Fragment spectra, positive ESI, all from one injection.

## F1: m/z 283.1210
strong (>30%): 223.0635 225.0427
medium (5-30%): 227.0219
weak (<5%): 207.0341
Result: Reads as siloxane background ion. Observed at 1.1 min.

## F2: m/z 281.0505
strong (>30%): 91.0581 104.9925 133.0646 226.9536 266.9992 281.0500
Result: Reads as siloxane background ion. A better scan would help confirm this. Observed at 1.1 min.

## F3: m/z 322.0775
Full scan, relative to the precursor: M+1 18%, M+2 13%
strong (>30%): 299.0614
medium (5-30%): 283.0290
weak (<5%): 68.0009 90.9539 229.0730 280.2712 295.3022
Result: Reads as siloxane background ion. A better scan would help confirm this. Observed at 1.1 min.

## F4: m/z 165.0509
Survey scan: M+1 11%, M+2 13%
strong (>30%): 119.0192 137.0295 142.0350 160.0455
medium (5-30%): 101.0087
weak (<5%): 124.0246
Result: Probably not a sample metabolite as such: magnesium adduct ion, MgC6H9N2O2+. Observed at 1.1 min.

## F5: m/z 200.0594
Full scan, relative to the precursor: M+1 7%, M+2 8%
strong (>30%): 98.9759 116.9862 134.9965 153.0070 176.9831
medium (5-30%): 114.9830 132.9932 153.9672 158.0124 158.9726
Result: Probably not a sample metabolite as such: calcium adduct ion, CaC8H13N2Na+. Observed at 1.1 min.

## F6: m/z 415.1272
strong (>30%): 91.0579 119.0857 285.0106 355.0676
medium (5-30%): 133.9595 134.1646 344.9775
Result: Reads as siloxane background ion. The spectrum may be mixed. Observed at 1.1 min.

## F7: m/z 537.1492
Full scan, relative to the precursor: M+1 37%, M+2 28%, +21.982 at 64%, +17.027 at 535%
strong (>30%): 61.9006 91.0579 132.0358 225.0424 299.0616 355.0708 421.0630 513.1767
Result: Reads as siloxane background ion. A better scan would help confirm this. Observed at 1.1 min.

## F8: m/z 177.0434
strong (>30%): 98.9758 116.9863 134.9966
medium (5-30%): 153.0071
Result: Probably not a sample metabolite as such: calcium adduct ion, CaC5H13O4+. The spectrum may be mixed. Observed at 1.1 min.

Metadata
Organism: Homo sapiens
Instrument: Thermo Scientific Q Exactive Orbitrap
Study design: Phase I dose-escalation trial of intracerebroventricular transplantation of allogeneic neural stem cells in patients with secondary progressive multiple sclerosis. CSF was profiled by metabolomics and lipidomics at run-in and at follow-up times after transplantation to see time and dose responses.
Run details: time: run-in start (before transplantation); clinical group: secondary progressive multiple sclerosis; material: cerebrospinal fluid; method: lipidomics positive mode; treatment: intracerebroventricular transplantation of allogeneic neural stem cells
Data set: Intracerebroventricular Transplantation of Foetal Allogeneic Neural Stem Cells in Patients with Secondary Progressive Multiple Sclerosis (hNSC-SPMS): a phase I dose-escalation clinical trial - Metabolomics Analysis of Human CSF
